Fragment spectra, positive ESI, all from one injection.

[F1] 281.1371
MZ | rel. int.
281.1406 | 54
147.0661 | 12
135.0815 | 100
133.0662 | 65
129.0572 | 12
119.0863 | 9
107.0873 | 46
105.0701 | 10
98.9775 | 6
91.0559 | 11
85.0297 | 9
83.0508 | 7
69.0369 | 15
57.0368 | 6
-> Ion formula probably C15H21O5+. A better scan would help confirm this. Eluted at 45 s.

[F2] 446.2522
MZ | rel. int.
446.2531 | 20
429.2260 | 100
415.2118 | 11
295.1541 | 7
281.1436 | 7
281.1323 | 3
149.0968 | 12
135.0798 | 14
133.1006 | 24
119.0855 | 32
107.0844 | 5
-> Likely formula C25H32O6 ([M+NH4]+, ion C25H36NO6+). A better scan would help confirm this. (p = 0.74). Eluted at 51 s.
Possible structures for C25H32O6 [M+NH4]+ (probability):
- Cc1ccc(C2OC(C(O)CO)C3OC(c4ccc(C)c(C)c4)OC(C)C3O2)cc1C: 11%
- Cc1ccc(C2OC3COC(c4ccc(C(C)C)cc4)OC3C(C(O)CO)O2)cc1C: 7%
- Cc1ccc(C2OCC3OC(c4ccc(C(C)C)cc4)OC(C(O)CO)C3O2)cc1C: 4%
- not listed: 78%
Peaks:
- m/z 446.2531 C25H36NO6+ precursor
- m/z 429.2260 C25H33O6+ (NH3 lost)
- m/z 415.2118 C24H31O6+ (CH5N lost)
- m/z 295.1541 C16H23O5+
- m/z 149.0968 C10H13O+
- m/z 135.0798 C9H11O+
- m/z 133.1006 C10H13+
- m/z 119.0855 C9H11+

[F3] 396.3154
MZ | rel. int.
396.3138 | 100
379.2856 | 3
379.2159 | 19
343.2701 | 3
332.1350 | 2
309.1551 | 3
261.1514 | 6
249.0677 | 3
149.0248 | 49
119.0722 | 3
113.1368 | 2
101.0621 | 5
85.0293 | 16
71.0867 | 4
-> Low-mass fragments fit 85.0293 C4H5O2+, 71.0867 C5H11+. Eluted at 53 s.

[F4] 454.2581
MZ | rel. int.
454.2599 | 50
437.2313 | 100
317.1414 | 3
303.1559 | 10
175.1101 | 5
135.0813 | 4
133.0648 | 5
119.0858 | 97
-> Ion formula probably C27H36NO5+. (p = 0.53). Eluted at 53 s.
Peaks:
- m/z 454.2599 C27H36NO5+ precursor
- m/z 437.2313 C27H33O5+ (NH3 lost)
- m/z 133.0648 C9H9O+
- m/z 119.0858 C9H11+

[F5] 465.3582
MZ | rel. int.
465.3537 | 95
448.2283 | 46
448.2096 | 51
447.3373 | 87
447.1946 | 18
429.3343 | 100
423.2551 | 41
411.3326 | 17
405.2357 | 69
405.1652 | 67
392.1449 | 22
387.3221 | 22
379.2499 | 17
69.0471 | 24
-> Ion formula probably C28H49O5+. A better scan would help confirm this. Eluted at 53 s.

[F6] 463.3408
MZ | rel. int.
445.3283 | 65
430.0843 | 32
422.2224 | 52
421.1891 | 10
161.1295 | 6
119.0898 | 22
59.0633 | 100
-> Ion formula probably C28H47O5+. Eluted at 56 s.

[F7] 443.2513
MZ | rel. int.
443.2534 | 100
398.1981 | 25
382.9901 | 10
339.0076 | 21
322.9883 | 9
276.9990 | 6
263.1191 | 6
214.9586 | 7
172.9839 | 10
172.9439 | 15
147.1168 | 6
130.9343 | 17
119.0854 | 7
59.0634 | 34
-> Low-mass fragments fit 147.1168 C11H15+, 119.0854 C9H11+. Eluted at 59 s.

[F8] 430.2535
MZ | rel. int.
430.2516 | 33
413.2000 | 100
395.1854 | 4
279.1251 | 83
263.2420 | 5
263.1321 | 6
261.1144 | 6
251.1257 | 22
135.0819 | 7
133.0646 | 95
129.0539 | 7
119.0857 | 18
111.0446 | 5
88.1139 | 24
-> Low-mass fragments fit 119.0857 C9H11+, 111.0446 C6H7O2+. Eluted at 61 s.

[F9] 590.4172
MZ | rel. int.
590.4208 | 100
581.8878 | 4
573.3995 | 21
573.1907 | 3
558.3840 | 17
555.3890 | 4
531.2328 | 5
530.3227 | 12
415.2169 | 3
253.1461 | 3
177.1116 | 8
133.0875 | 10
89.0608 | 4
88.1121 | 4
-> Low-mass fragments fit 89.0608 C4H9O2+, 88.1121 C5H14N+. Eluted at 62 s.

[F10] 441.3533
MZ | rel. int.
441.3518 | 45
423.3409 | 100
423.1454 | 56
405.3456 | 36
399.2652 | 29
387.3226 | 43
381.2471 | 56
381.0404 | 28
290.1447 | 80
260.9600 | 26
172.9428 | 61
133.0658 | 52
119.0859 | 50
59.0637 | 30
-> Losses from the precursor: 3 H2O to 387.3226. Low-mass fragments fit 119.0859 C9H11+. Eluted at 63 s.

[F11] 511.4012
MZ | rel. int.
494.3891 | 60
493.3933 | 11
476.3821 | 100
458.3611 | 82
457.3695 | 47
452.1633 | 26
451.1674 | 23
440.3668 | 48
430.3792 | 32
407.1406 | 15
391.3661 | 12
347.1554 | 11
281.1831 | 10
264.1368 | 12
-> Losses from the precursor: H2O to 493.3933. Eluted at 64 s.

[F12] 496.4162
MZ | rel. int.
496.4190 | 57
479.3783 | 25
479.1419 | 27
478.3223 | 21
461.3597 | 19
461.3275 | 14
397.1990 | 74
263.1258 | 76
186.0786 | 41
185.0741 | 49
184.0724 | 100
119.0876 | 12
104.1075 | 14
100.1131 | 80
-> Low-mass fragments fit 104.1075 C5H14NO+, 100.1131 C6H14N+. Eluted at 67 s.

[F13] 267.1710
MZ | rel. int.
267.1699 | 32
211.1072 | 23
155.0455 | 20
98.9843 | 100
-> Formula candidates: C12H28O4P+, score 0.14. Eluted at 68 s.

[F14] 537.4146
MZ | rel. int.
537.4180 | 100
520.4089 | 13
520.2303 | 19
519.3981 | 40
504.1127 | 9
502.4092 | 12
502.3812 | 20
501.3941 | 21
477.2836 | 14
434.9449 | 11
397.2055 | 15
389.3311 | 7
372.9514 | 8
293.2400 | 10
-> Losses from the precursor: H2O + NH3 to 502.3812, 2 H2O to 501.3941. Eluted at 70 s.

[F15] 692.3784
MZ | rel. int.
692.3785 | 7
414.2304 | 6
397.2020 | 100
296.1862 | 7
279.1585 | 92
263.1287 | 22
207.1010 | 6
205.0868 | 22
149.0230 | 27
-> Formula candidates: C40H54NO9+, score 0.13. Eluted at 72 s.

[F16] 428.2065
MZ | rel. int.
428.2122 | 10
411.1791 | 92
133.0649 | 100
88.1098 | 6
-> Formula candidates: C24H30NO6+, score 0.74. The first would be C24H26O6 as [M+NH4]+. Under C24H30NO6+: main product ions: 411.1791 C24H27O6+, 133.0649 C9H9O+. Eluted at 74 s.

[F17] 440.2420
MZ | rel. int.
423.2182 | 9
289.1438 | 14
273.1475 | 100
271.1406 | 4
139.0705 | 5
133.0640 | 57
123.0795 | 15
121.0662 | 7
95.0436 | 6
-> Likely formula C26H30O5 ([M+NH4]+, ion C26H34NO5+). (p = 0.80). Eluted at 74 s.
Peaks:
- m/z 423.2182 C26H31O5+ (NH3 lost)
- m/z 289.1438 C17H21O4+
- m/z 273.1475 C17H21O3+
- m/z 133.0640 C9H9O+

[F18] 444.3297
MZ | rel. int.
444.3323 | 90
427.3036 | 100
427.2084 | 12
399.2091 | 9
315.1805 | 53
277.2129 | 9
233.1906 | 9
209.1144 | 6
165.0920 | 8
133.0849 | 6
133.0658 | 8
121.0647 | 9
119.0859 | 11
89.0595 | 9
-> Likely CC(C)(C)CC(C)(C)c1ccc(OCCOCCOCCOCCOCCO)cc1 (C24H42O6, [M+NH4]+). Class: Benzene and substituted derivatives. (p = 0.72). Eluted at 77 s.
Possible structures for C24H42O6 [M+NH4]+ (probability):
- CC(C)(C)CC(C)(C)c1ccc(OCCOCCOCCOCCOCCO)cc1: 72%
- CCCCCC(C)(C)c1ccc(OCCOCCOCCOCCOCCO)cc1: 5%
- not listed: 23%
Peaks:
- m/z 444.3323 C24H46NO6+ precursor
- m/z 427.3036 C24H43O6+ (NH3 lost)
- m/z 315.1805 C16H27O6+ (piece *c1ccc(OCCOCCOCCOCCOCCO)cc1)
- m/z 233.1906 C16H25O+ (piece *CCOc1ccc(C(C)(C)CC(C)(C)C)cc1)
- m/z 165.0920 C10H13O2+
- m/z 133.0658 C9H9O+
- m/z 121.0647 C8H9O+
- m/z 119.0859 C9H11+

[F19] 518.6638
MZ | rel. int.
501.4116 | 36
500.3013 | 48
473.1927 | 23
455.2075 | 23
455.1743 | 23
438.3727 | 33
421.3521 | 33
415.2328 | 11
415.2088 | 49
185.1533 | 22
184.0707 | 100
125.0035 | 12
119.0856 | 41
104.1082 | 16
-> Low-mass fragments fit 119.0856 C9H11+, 104.1082 C5H14NO+. Eluted at 79 s.

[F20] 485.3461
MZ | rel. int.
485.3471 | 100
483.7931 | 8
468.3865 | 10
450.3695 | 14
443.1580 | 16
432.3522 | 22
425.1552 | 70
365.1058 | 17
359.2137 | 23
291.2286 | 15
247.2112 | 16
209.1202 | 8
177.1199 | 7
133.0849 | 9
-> Ion formula probably C27H49O7+. A better scan would help confirm this. Much of the strong signal is not assigned to this ion. Eluted at 86 s.

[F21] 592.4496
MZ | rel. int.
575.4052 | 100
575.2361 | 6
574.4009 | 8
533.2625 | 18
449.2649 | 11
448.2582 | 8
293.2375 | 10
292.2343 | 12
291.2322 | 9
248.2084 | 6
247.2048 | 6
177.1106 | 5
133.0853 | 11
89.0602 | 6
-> Ion formula probably C33H63NNaO6+. This spectrum alone may not be enough to confirm it. Eluted at 88 s.

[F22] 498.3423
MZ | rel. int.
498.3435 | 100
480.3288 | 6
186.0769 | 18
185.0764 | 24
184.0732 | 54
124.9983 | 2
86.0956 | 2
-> Ion formula probably C24H51NO7P+. What was isolated is the M+2 isotope of that ion. (p = 0.65). Eluted at 89 s.

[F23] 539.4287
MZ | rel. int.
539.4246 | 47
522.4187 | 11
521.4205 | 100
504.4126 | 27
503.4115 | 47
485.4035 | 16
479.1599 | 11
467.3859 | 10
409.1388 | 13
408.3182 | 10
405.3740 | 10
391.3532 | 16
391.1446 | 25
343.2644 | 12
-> Ion formula probably C32H59O6+. A better scan would help confirm this. (p = 0.75). Eluted at 90 s.
Peaks:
- m/z 521.4205 C32H57O5+ (H2O lost)
- m/z 503.4115 C32H55O4+ (2 H2O lost)
- m/z 405.3740 C27H49O2+

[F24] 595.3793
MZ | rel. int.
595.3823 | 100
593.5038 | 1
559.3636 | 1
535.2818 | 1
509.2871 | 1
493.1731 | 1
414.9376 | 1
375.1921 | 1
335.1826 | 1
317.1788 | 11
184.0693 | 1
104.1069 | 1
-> Composition C31H56NaO9+; not identified further. This ion alone may not settle the call. Eluted at 90 s.

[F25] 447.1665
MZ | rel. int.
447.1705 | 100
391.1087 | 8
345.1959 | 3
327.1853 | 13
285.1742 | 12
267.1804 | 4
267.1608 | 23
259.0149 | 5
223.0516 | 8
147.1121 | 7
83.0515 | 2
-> Low-mass fragments fit 147.1121 C6H15N2O2+. Formula candidates: C22H28N2O6P+, score 0.26. Eluted at 92 s.

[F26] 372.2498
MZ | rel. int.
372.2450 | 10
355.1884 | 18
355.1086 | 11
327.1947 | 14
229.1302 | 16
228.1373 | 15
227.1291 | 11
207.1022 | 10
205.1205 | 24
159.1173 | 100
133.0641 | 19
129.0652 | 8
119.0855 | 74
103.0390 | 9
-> Ion formula probably C23H34NO3+. (p = 0.71). Eluted at 94 s.
Peaks:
- m/z 327.1947 C21H27O3+ (C2H7N lost)
- m/z 228.1373 C15H18NO+
- m/z 207.1022 C12H15O3+
- m/z 159.1173 C12H15+
- m/z 133.0641 C9H9O+
- m/z 119.0855 C9H11+
- m/z 103.0390 C4H7O3+

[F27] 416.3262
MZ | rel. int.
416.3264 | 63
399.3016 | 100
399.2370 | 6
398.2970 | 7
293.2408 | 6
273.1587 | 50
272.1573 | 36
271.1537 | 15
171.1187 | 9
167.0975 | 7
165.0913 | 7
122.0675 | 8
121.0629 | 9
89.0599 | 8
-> Ion formula probably C23H44NO5+. What was isolated is the M+2 isotope of that ion. Eluted at 94 s.

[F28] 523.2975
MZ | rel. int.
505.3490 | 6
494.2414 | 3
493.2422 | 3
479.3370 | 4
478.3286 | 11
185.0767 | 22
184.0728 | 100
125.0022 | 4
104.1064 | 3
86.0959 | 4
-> Formula candidates: C25H44N2NaO8+, score 0.14. Eluted at 95 s.

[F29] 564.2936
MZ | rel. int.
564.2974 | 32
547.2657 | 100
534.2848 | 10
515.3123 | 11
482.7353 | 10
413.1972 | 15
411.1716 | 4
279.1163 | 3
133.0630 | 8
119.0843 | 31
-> Losses from the precursor: CH2O to 534.2848. Eluted at 95 s.

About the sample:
Species: Homo sapiens
Time: visit 1
Clinical group: metabolic syndrome
Material: plasma
Data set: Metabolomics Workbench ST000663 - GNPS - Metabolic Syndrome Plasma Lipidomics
